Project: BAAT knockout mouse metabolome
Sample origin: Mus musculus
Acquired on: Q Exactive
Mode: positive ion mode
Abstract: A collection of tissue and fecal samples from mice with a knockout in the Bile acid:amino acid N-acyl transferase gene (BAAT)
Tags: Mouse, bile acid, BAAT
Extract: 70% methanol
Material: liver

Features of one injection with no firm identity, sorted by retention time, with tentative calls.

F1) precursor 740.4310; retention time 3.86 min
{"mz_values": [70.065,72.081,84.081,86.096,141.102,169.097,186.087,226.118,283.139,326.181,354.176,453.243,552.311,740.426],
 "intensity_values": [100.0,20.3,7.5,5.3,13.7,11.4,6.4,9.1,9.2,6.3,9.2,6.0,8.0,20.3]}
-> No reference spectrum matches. No confident formula. Low-mass fragments fit 169.097 C8H13N2O2+, 141.102 C7H13N2O+, 86.096 C5H12N+, 84.081 C5H10N+, 72.081 C4H10N+, 70.065 C4H8N+. Commonly read as 70.065 (proline immonium), though other structures fit.

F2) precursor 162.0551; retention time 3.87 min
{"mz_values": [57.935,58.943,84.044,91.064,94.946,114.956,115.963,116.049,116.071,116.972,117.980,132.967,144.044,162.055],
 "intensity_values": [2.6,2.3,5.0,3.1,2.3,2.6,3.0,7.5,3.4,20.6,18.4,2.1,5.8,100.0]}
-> C9H8NO2+; most likely C9H7NO2 as [M+H]+. No structure assigned.

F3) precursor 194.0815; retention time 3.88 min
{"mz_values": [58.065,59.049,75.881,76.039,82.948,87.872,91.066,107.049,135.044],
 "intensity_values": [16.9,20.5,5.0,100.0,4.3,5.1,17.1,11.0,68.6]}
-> [M+H]+ of C10H11NO3, probably Phenylacetylglycine, O=C(O)CNC(=O)Cc1ccccc1.
Ranked candidates for C10H11NO3 [M+H]+: Phenylacetylglycine, O=C(O)CNC(=O)Cc1ccccc1 86%; something else 14%
Fragment ions: 58.065 C3H8N+; 59.049 C3H7O+; 76.039 C2H6NO2+; 107.049 C7H7O+; 135.044 C8H7O2+

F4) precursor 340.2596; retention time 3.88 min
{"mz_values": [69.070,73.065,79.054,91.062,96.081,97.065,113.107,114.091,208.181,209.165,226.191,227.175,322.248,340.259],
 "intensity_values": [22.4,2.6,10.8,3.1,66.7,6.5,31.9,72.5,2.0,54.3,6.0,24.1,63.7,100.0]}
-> [M+H]+ of C18H33N3O3, probably O=C1CCCCCNC(=O)CCCCCNC(=O)CCCCCN1. Class: Lactams.
Ranked candidates for C18H33N3O3 [M+H]+: O=C1CCCCCNC(=O)CCCCCNC(=O)CCCCCN1 75%; something else 25%
Fragment ions: 69.070 C5H9+; 79.054 C6H7+; 96.081 C6H10N+; 97.065 C6H9O+; 113.107 C6H13N2+; 114.091 C6H12NO+; 209.165 C12H21N2O+; 226.191 C12H24N3O+; 227.175 C12H23N2O2+; 322.248 C18H32N3O2+; 340.259 precursor

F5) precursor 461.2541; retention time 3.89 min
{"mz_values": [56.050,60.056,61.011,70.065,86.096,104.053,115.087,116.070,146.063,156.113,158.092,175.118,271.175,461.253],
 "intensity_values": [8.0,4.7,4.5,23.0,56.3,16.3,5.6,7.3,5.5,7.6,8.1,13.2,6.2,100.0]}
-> C19H37N6O5S+; most likely C19H36N6O5S as [M+H]+. No structure assigned. Class: Polypeptides.
Fragment ions: 56.050 C3H6N+; 61.011 C2H5S+; 70.065 C4H8N+; 86.096 C5H12N+; 104.053 C4H10NS+; 115.087 C5H11N2O+; 116.070 C5H10NO2+; 146.063 C6H12NOS+; 156.113 C7H14N3O+; 158.092 C6H12N3O2+; 175.118 C6H15N4O2+; 461.253 precursor

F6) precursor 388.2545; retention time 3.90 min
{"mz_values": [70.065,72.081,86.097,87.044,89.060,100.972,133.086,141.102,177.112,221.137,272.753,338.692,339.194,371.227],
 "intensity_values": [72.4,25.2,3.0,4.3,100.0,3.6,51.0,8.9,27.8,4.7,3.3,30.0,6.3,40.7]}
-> Tentative composition C16H38NO9+.
Fragment ions: 87.044 C4H7O2+; 89.060 C4H9O2+; 133.086 C6H13O3+; 177.112 C8H17O4+; 371.227 C16H35O9+

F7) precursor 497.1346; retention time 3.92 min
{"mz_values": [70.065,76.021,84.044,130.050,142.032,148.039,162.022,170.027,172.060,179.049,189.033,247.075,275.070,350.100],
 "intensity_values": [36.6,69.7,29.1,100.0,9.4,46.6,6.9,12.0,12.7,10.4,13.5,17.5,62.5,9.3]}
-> C20H25N4O9S+; most likely C20H24N4O9S as [M+H]+. No structure assigned. Class: Carboxylic acids and derivatives.
Fragment ions: 70.065 C4H8N+; 76.021 C2H6NS+; 84.044 C4H6NO+; 130.050 C5H8NO3+; 142.032 C6H8NOS+; 148.039 C8H6NO2+; 162.022 C5H8NO3S+; 170.027 C7H8NO2S+; 172.060 C7H10NO4+; 350.100 C12H20N3O7S+

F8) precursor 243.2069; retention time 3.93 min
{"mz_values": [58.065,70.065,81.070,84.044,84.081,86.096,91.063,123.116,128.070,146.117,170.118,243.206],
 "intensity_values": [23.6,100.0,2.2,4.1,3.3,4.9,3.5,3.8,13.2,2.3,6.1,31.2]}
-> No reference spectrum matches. Candidate ion formulas, none certain: C13H27N2O2+ (84% of fragment height). The first would be C13H26N2O2 as [M+H]+. If C13H27N2O2+: fragments: 170.118 C9H16NO2+, 128.070 C6H10NO2+, 86.096 C5H12N+, 84.044 C4H6NO+, 70.065 C4H8N+, 58.065 C3H8N+.

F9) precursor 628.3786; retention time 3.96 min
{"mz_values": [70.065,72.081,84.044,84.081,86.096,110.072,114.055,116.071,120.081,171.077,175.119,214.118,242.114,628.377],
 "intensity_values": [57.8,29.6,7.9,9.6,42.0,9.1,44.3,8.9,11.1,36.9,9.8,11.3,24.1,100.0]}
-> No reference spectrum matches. Candidate ion formulas, none certain: C31H54N3O10+ (77% of fragment height). Low-mass fragments fit 171.077 C7H11N2O3+, 116.071 C5H10NO2+, 114.055 C5H8NO2+, 86.096 C5H12N+, 84.081 C5H10N+, 84.044 C4H6NO+, 72.081 C4H10N+, 70.065 C4H8N+. Commonly read as 86.096 (leucine or isoleucine immonium), 84.081 (lysine or pipecolate immonium), 70.065 (proline immonium), though other structures fit.

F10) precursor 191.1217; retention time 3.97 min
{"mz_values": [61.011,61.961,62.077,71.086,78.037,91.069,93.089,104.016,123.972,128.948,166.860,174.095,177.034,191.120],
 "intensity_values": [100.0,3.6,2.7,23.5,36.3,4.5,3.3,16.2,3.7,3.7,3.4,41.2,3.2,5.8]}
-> C8H19N2OS+; most likely C8H18N2OS as [M+H]+. No structure assigned.
Fragment ions: 61.011 C2H5S+; 71.086 C5H11+; 78.037 C2H8NS+; 104.016 C3H6NOS+; 174.095 C8H16NOS+; 191.120 precursor

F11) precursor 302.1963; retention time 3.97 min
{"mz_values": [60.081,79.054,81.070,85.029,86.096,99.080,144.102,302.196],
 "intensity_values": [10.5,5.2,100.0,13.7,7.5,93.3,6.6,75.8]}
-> C15H28NO5+; most likely C15H27NO5 as [M+H]+. No structure assigned.
Fragment ions: 60.081 C3H10N+; 79.054 C6H7+; 81.070 C6H9+; 85.029 C4H5O2+; 86.096 C5H12N+; 99.080 C6H11O+; 144.102 C7H14NO2+; 302.196 precursor

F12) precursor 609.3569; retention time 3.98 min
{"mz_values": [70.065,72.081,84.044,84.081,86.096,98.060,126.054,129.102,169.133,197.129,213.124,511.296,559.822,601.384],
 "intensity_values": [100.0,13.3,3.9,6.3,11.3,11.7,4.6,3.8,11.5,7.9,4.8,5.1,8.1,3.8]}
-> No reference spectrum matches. Candidate ion formulas, none certain: C27H50N6NaO8+ (82% of fragment height). Low-mass fragments fit 169.133 C9H17N2O+, 98.060 C5H8NO+, 86.096 C5H12N+, 84.081 C5H10N+, 72.081 C4H10N+, 70.065 C4H8N+. Commonly read as 70.065 (proline immonium), though other structures fit.

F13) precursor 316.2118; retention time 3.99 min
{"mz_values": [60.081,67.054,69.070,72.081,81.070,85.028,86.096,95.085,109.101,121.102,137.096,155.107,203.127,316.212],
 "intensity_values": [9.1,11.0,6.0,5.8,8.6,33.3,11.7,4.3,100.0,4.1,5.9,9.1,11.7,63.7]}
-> Tentatively the lipid CAR 9:1;O (C16H29NO5, [M+H]+).
Fragment ions: 60.081 C3H10N+; 67.054 C5H7+; 69.070 C5H9+; 72.081 C4H10N+; 81.070 C6H9+; 85.028 C4H5O2+; 86.096 C5H12N+; 95.085 C7H11+; 109.101 C8H13+; 121.102 C9H13+; 137.096 C9H13O+; 155.107 C9H15O2+; 203.127 C10H19O4+; 316.212 precursor

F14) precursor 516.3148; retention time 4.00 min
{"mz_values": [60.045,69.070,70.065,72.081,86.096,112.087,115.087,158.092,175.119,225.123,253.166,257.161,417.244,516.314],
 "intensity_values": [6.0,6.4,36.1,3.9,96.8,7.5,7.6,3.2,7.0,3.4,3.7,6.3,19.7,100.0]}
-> C22H42N7O7+; most likely C22H41N7O7 as [M+H]+. No structure assigned.
Fragment ions: 60.045 C2H6NO+; 69.070 C5H9+; 70.065 C4H8N+; 72.081 C4H10N+; 86.096 C5H12N+; 112.087 C5H10N3+; 115.087 C5H11N2O+; 175.119 C6H15N4O2+; 257.161 C11H21N4O3+; 417.244 C17H33N6O6+; 516.314 precursor

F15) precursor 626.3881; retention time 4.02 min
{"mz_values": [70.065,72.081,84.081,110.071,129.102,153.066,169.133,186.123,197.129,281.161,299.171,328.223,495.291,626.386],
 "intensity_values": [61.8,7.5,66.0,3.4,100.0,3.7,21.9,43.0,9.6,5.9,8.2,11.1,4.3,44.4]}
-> C29H52N7O8+; most likely C29H51N7O8 as [M+H]+. No structure assigned.
Fragment ions: 70.065 C4H8N+; 72.081 C4H10N+; 84.081 C5H10N+; 169.133 C9H17N2O+; 186.123 C8H16N3O2+; 197.129 C10H17N2O2+; 281.161 C13H21N4O3+; 495.291 C23H39N6O6+; 626.386 precursor

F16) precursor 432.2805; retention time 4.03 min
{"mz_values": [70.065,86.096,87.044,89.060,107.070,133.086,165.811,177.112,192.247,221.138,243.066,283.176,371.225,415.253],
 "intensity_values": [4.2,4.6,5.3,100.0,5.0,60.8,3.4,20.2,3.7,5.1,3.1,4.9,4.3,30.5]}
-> [M+NH4]+ of C18H38O10, probably Nonaethylene glycol, OCCOCCOCCOCCOCCOCCOCCOCCOCCO. Class: Organooxygen compounds.
Ranked candidates for C18H38O10 [M+NH4]+: Nonaethylene glycol, OCCOCCOCCOCCOCCOCCOCCOCCOCCO 87%; something else 13%
Fragment ions: 87.044 C4H7O2+; 89.060 C4H9O2+ (*CCOCCO); 107.070 C4H11O3+ (*OCCOCCO); 133.086 C6H13O3+ (*CCOCCOCCO); 177.112 C8H17O4+ (*CCOCCOCCOCCO); 221.138 C10H21O5+ (*CCOCCOCCOCCOCCO); 283.176 C12H27O7+ (*OCCOCCOCCOCCOCCOCCO); 415.253 C18H39O10+

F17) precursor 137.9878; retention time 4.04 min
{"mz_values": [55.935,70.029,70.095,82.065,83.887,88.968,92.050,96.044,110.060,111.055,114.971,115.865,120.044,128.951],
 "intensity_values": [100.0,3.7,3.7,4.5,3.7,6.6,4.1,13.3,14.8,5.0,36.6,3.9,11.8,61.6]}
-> Likely inorganic or metal-containing ion.

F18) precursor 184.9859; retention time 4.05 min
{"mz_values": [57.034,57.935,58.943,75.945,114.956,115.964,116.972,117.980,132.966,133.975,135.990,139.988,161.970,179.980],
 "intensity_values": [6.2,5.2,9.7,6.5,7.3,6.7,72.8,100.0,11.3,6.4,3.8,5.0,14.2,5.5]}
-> Likely inorganic or metal-containing ion.

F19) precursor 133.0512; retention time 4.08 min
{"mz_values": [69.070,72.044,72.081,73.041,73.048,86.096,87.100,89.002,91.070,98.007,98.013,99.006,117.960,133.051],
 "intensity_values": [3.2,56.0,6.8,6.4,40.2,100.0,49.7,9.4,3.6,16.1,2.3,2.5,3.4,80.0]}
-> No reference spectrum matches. No confident formula. Low-mass fragments fit 72.081 C4H10N+, 72.044 C3H6NO+.

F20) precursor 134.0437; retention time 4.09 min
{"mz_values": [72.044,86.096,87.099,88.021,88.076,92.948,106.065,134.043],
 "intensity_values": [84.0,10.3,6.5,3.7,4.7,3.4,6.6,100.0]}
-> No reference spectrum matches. No confident formula. Low-mass fragments fit 72.044 C3H6NO+.

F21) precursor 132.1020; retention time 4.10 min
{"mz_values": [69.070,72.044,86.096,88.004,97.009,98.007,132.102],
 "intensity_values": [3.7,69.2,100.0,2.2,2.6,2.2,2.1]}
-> Tentatively Leucine, CC(C)CC(N)C(=O)O or a related isomer (C6H13NO2, [M+H]+). Class: Carboxylic acids and derivatives.
Ranked candidates for C6H13NO2 [M+H]+: Leucine, CC(C)CC(N)C(=O)O 68%; Isoleucine, CCC(C)C(N)C(=O)O 4%; something else 28%
Fragment ions: 72.044 C3H6NO+; 86.096 C5H12N+; 132.102 precursor

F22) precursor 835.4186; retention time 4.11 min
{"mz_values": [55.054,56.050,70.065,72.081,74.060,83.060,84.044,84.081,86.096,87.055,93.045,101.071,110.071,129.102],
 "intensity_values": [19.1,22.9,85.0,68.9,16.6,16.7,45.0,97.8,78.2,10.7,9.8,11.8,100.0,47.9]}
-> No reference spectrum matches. No confident formula. Low-mass fragments fit 110.071 C5H8N3+, 101.071 C4H9N2O+, 93.045 C5H5N2+, 87.055 C3H7N2O+, 86.096 C5H12N+, 84.081 C5H10N+, 84.044 C4H6NO+, 83.060 C4H7N2+, 74.060 C3H8NO+, 72.081 C4H10N+, 70.065 C4H8N+, 56.050 C3H6N+, 55.054 C4H7+. Commonly read as 110.071 (histidine immonium), 86.096 (leucine or isoleucine immonium), 84.081 (lysine or pipecolate immonium), though other structures fit.

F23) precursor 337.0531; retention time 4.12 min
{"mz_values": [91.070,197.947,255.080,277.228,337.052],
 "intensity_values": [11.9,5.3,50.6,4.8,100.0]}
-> Tentative composition C19H13O4S+. A better scan would help confirm this.
Ranked candidates for C19H12O4S [M+H]+: O=S1(=O)OC2(c3ccccc3Oc3ccccc32)c2ccccc21 14%; something else 86%
Fragment ions: 255.080 C19H11O+; 337.052 precursor

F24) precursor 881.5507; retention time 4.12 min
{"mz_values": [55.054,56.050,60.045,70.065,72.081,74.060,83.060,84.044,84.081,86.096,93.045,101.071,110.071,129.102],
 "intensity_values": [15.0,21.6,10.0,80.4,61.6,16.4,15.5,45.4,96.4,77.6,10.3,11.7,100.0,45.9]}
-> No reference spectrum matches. No confident formula. Low-mass fragments fit 110.071 C5H8N3+, 101.071 C4H9N2O+, 93.045 C5H5N2+, 86.096 C5H12N+, 84.081 C5H10N+, 84.044 C4H6NO+, 83.060 C4H7N2+, 74.060 C3H8NO+, 72.081 C4H10N+, 70.065 C4H8N+, 60.045 C2H6NO+, 56.050 C3H6N+, 55.054 C4H7+. Commonly read as 110.071 (histidine immonium), 86.096 (leucine or isoleucine immonium), 84.081 (lysine or pipecolate immonium), though other structures fit.

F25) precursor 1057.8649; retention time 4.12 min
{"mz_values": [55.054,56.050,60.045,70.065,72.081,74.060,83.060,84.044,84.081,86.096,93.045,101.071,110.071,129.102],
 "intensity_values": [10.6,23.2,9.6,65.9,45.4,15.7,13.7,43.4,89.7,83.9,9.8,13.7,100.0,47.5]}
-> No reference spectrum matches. No confident formula. Low-mass fragments fit 110.071 C5H8N3+, 101.071 C4H9N2O+, 93.045 C5H5N2+, 86.096 C5H12N+, 84.081 C5H10N+, 84.044 C4H6NO+, 83.060 C4H7N2+, 74.060 C3H8NO+, 72.081 C4H10N+, 70.065 C4H8N+, 60.045 C2H6NO+, 56.050 C3H6N+, 55.054 C4H7+. Commonly read as 110.071 (histidine immonium), 86.096 (leucine or isoleucine immonium), 84.081 (lysine or pipecolate immonium), though other structures fit.

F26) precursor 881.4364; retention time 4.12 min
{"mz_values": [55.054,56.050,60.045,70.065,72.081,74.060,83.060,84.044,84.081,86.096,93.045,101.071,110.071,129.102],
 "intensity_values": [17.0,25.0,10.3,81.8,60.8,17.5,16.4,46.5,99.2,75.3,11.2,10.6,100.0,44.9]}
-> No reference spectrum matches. No confident formula. Low-mass fragments fit 110.071 C5H8N3+, 101.071 C4H9N2O+, 93.045 C5H5N2+, 86.096 C5H12N+, 84.081 C5H10N+, 84.044 C4H6NO+, 83.060 C4H7N2+, 74.060 C3H8NO+, 72.081 C4H10N+, 70.065 C4H8N+, 60.045 C2H6NO+, 56.050 C3H6N+, 55.054 C4H7+. Commonly read as 110.071 (histidine immonium), 86.096 (leucine or isoleucine immonium), 84.081 (lysine or pipecolate immonium), though other structures fit.

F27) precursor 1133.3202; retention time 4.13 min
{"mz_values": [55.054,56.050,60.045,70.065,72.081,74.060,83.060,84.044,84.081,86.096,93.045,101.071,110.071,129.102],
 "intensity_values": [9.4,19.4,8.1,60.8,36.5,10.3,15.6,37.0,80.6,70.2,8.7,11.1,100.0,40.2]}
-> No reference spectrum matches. No confident formula. Low-mass fragments fit 110.071 C5H8N3+, 101.071 C4H9N2O+, 93.045 C5H5N2+, 86.096 C5H12N+, 84.081 C5H10N+, 84.044 C4H6NO+, 83.060 C4H7N2+, 74.060 C3H8NO+, 72.081 C4H10N+, 70.065 C4H8N+, 60.045 C2H6NO+, 56.050 C3H6N+, 55.054 C4H7+. Commonly read as 110.071 (histidine immonium), 86.096 (leucine or isoleucine immonium), 84.081 (lysine or pipecolate immonium), though other structures fit.

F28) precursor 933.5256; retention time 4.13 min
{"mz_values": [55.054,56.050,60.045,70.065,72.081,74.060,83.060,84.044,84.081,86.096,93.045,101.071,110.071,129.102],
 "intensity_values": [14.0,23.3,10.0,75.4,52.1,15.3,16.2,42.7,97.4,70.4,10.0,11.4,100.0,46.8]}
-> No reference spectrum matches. No confident formula. Low-mass fragments fit 110.071 C5H8N3+, 101.071 C4H9N2O+, 93.045 C5H5N2+, 86.096 C5H12N+, 84.081 C5H10N+, 84.044 C4H6NO+, 83.060 C4H7N2+, 74.060 C3H8NO+, 72.081 C4H10N+, 70.065 C4H8N+, 60.045 C2H6NO+, 56.050 C3H6N+, 55.054 C4H7+. Commonly read as 110.071 (histidine immonium), 86.096 (leucine or isoleucine immonium), 84.081 (lysine or pipecolate immonium), though other structures fit.

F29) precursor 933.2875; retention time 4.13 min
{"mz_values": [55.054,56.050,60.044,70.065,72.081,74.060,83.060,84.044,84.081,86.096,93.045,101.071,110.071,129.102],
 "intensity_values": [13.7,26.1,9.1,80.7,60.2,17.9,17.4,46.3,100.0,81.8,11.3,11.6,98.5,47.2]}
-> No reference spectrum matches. No confident formula. Low-mass fragments fit 110.071 C5H8N3+, 101.071 C4H9N2O+, 93.045 C5H5N2+, 86.096 C5H12N+, 84.081 C5H10N+, 84.044 C4H6NO+, 83.060 C4H7N2+, 74.060 C3H8NO+, 72.081 C4H10N+, 70.065 C4H8N+, 60.044 C2H6NO+, 56.050 C3H6N+, 55.054 C4H7+. Commonly read as 110.071 (histidine immonium), 86.096 (leucine or isoleucine immonium), 84.081 (lysine or pipecolate immonium), though other structures fit.
